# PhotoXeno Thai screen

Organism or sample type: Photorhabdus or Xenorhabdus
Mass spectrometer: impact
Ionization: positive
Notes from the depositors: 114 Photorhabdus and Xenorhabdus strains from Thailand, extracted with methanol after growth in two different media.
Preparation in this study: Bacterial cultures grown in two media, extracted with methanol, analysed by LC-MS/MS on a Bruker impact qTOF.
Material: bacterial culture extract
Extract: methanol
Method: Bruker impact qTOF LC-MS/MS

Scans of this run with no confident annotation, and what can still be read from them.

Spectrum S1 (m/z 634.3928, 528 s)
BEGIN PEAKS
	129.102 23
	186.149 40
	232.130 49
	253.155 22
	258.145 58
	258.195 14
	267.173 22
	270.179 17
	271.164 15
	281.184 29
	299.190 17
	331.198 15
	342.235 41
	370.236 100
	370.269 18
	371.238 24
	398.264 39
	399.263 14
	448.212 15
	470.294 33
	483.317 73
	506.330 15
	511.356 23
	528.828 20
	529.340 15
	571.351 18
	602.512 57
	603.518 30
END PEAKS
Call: Formula candidates: C35H56NO9+ 0.09.

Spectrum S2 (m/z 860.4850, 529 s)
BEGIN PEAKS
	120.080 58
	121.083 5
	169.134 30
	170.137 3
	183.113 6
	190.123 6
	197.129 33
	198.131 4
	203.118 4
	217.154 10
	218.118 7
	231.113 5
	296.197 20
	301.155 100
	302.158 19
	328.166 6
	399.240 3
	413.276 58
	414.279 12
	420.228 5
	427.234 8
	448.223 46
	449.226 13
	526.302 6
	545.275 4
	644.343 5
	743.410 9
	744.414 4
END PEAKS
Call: Tentatively xentrivalpeptide A, CC(C)C(NC(=O)Cc1ccccc1)C(=O)NC1C(=O)NC(Cc2ccccc2)C(=O)N2CCCC2C(=O)NC(C(C)C)C(=O)NC(C(C)C)C(=O)NC(C(C)C)C(=O)OC1C or a related isomer (C46H65N7O9, [M+H]+).
Peak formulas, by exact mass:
m/z 120.080 C8H10N+
m/z 169.134 C9H17N2O+
m/z 183.113 C9H15N2O2+
m/z 190.123 C12H16NO+
m/z 197.129 C10H17N2O2+
m/z 217.154 C10H21N2O3+
m/z 218.118 C13H16NO2+
Possible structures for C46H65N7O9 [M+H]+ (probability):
xentrivalpeptide A, CC(C)C(NC(=O)Cc1ccccc1)C(=O)NC1C(=O)NC(Cc2ccccc2)C(=O)N2CCCC2C(=O)NC(C(C)C)C(=O)NC(C(C)C)C(=O)NC(C(C)C)C(=O)OC1C, p=14%
something else, p=86%

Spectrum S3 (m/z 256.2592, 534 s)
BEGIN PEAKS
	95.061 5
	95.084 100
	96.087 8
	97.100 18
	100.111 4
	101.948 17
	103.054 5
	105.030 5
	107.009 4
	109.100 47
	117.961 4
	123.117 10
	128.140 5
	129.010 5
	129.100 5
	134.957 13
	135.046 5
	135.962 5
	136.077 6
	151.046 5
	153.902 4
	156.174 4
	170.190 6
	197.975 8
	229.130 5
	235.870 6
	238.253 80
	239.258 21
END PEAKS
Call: Tentative composition C16H34NO+. This ion alone may not settle the call.
Peak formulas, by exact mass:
m/z 95.084 C7H11+
m/z 97.100 C7H13+
m/z 100.111 C6H14N+
m/z 109.100 C8H13+
m/z 123.117 C9H15+
m/z 156.174 C10H22N+
m/z 170.190 C11H24N+ loss of C5H10O
m/z 238.253 C16H32N+ loss of H2O

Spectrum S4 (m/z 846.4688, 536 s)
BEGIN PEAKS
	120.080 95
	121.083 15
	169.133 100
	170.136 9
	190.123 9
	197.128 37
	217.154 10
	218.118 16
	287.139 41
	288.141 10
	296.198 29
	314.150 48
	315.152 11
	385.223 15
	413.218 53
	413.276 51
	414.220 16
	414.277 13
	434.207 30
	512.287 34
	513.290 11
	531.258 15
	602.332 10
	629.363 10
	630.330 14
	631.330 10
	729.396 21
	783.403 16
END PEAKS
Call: Ion C45H64N7O9+, likely [M+H]+ of C45H63N7O9; structure open.
Peak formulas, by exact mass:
m/z 120.080 C8H10N+
m/z 169.133 C9H17N2O+
m/z 190.123 C12H16NO+
m/z 197.128 C10H17N2O2+
m/z 217.154 C10H21N2O3+
m/z 218.118 C13H16NO2+
m/z 783.403 C43H55N6O8+ loss of C2H9NO

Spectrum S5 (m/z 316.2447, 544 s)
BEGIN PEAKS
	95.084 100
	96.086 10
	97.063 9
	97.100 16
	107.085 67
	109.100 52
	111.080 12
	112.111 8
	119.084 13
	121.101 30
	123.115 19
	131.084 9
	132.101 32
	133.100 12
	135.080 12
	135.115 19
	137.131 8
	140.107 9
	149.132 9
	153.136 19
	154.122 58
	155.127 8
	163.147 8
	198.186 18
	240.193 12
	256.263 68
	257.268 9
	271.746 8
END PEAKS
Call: Tentative composition C17H34NO4+.
Peak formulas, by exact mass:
m/z 95.084 C7H11+
m/z 97.063 C6H9O+
m/z 97.100 C7H13+
m/z 107.085 C8H11+
m/z 109.100 C8H13+
m/z 111.080 C7H11O+
m/z 112.111 C7H14N+
m/z 119.084 C9H11+
m/z 121.101 C9H13+
m/z 123.115 C9H15+
m/z 131.084 C10H11+
m/z 132.101 C6H14NO2+
m/z 133.100 C10H13+
m/z 135.080 C9H11O+
m/z 135.115 C10H15+
m/z 137.131 C10H17+
m/z 140.107 C8H14NO+
m/z 149.132 C11H17+
m/z 154.122 C9H16NO+
m/z 163.147 C12H19+
m/z 198.186 C12H24NO+
m/z 240.193 C14H26NO2+ loss of C3H8O2

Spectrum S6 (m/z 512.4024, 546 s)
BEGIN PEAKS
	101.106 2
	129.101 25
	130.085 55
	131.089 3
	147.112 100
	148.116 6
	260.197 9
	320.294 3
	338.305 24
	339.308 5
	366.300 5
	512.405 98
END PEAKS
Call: Ion C28H54N3O5+, likely [M+H]+ of C28H53N3O5; structure open.
Peak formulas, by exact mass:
m/z 130.085 C6H12NO2+
m/z 147.112 C6H15N2O2+
m/z 338.305 C21H40NO2+
m/z 366.300 C22H40NO3+
m/z 512.405 C28H54N3O5+ precursor

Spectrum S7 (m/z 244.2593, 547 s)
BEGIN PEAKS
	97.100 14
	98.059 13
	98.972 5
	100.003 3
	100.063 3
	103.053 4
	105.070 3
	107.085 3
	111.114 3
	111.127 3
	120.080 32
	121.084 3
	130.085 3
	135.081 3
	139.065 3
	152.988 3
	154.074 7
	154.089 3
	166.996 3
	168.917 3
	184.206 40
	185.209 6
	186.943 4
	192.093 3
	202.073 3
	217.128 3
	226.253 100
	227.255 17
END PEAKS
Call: Ion C15H34NO+, likely [M+H]+ of C15H33NO; structure open. This scan alone may not settle the call.
Peak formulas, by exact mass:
m/z 97.100 C7H13+
m/z 184.206 C12H26N+ loss of C3H8O
m/z 226.253 C15H32N+ loss of H2O

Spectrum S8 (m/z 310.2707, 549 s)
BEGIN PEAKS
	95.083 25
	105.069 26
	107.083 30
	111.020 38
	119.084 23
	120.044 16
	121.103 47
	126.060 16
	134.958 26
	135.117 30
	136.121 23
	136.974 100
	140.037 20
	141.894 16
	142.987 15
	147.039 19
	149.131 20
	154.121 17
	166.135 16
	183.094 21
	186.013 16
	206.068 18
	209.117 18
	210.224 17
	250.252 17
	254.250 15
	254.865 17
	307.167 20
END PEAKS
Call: Ion formula C19H36NO2+; adduct and structure open. This scan alone may not settle the call. Much of the strong signal is not assigned to this ion.

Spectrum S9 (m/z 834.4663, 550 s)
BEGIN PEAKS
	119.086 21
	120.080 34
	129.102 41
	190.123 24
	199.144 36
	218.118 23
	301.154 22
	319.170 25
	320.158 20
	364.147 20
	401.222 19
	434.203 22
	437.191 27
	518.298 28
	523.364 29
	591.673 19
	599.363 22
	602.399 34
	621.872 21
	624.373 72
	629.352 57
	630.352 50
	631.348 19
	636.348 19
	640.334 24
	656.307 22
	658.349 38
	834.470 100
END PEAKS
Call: Ion C42H65N7NaO9+, likely [M+Na]+ of C42H65N7O9; structure open. This ion alone may not settle the call.
Peak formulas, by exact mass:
m/z 119.086 C9H11+
m/z 120.080 C8H10N+
m/z 190.123 C12H16NO+
m/z 218.118 C13H16NO2+
m/z 834.470 C42H65N7NaO9+ precursor

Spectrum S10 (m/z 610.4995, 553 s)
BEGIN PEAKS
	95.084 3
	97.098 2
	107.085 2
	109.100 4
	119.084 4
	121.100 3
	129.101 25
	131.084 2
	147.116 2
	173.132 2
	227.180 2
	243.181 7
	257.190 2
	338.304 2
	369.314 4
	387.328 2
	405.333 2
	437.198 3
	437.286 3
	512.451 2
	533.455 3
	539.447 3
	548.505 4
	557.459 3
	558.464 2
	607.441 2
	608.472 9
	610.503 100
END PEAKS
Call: Tentative composition C36H68NO6+.

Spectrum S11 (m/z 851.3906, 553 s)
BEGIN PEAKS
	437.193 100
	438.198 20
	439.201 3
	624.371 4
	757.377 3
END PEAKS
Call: Tentative composition C48H60NaO12+.

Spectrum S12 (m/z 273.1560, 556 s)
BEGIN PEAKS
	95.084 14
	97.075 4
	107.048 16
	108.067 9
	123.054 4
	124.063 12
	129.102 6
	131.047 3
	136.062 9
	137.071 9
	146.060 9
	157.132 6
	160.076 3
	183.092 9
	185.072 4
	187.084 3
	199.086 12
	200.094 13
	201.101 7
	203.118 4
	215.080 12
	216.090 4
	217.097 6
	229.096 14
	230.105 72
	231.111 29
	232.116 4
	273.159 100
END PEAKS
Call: Mass differences fit C3H6 to 231.111. Formula candidates: C16H21N2O2+ 0.28.

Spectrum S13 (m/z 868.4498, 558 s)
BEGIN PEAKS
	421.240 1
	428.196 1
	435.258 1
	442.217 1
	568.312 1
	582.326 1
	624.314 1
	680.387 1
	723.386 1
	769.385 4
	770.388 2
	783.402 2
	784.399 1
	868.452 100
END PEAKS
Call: Ion C45H63N7NaO9+, likely [M+Na]+ of C45H63N7O9; structure open. This scan alone may not settle the call.

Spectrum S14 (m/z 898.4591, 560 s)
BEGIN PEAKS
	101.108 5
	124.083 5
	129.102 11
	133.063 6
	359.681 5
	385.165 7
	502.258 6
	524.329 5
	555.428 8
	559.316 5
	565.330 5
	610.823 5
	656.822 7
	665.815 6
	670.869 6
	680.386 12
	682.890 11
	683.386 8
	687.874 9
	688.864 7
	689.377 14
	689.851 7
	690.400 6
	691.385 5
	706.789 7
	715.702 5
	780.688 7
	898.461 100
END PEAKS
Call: Tentative composition C46H65N7NaO10+. This ion alone may not settle the call.

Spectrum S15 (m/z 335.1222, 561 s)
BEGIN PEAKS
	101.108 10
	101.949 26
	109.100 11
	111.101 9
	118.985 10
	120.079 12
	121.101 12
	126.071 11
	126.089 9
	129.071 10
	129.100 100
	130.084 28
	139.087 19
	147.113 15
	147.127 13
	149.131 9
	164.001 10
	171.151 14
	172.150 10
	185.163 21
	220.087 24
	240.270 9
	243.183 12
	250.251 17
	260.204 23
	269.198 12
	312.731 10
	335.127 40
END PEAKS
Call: Ion C16H19N2O6+, likely [M+H]+ of C16H18N2O6; structure open. This scan alone may not settle the call.
Peak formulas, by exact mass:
m/z 101.108 C5H13N2+
m/z 109.100 C8H13+
m/z 120.079 C8H10N+
m/z 121.101 C9H13+
m/z 126.089 C7H12NO+
m/z 129.071 C10H9+
m/z 130.084 C6H12NO2+
m/z 139.087 C7H11N2O+
Possible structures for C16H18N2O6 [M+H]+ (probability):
Succinimidyl 4-(N-maleimidomethyl)cyclohexane-1-carboxylate, O=C(ON1C(=O)CCC1=O)C1CCC(CN2C(=O)C=CC2=O)CC1, p=35%
something else, p=65%

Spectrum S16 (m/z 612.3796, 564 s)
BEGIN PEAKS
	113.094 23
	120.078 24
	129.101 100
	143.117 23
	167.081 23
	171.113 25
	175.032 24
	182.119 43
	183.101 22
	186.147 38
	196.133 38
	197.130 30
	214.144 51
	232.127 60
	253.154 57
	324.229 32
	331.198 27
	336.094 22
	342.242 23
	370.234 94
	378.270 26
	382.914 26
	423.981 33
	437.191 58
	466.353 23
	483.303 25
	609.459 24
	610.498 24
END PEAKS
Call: Unassigned.

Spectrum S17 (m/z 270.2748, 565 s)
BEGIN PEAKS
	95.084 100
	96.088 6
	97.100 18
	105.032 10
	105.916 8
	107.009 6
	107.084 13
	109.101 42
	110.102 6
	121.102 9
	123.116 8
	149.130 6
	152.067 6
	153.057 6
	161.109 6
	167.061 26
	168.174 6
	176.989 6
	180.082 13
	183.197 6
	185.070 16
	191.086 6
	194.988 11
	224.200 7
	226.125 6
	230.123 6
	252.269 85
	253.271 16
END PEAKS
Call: Tentative composition C17H36NO+.
Peak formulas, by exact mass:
m/z 95.084 C7H11+
m/z 97.100 C7H13+
m/z 107.084 C8H11+
m/z 109.101 C8H13+
m/z 121.102 C9H13+
m/z 123.116 C9H15+
m/z 168.174 C11H22N+
m/z 252.269 C17H34N+ loss of H2O

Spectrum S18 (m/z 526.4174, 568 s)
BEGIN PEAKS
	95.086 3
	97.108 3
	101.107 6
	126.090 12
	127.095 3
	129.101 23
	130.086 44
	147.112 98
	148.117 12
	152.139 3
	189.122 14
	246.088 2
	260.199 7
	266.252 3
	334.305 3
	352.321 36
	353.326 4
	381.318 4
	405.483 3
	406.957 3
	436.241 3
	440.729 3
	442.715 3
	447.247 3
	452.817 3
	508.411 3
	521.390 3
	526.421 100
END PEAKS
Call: Tentative composition C29H56N3O5+.
Peak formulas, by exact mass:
m/z 101.107 C5H13N2+
m/z 126.090 C7H12NO+
m/z 130.086 C6H12NO2+
m/z 147.112 C6H15N2O2+
m/z 189.122 C8H17N2O3+
m/z 260.199 C17H26NO+
m/z 352.321 C22H42NO2+
m/z 526.421 C29H56N3O5+ precursor

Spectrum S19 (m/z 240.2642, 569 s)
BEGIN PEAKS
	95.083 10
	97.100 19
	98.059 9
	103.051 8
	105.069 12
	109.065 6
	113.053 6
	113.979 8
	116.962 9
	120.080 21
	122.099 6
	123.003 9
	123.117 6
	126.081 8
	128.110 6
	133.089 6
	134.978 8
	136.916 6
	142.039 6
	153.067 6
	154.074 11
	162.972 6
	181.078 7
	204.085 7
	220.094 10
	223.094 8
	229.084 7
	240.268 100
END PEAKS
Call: Low-mass fragments fit 97.100 C7H13+.
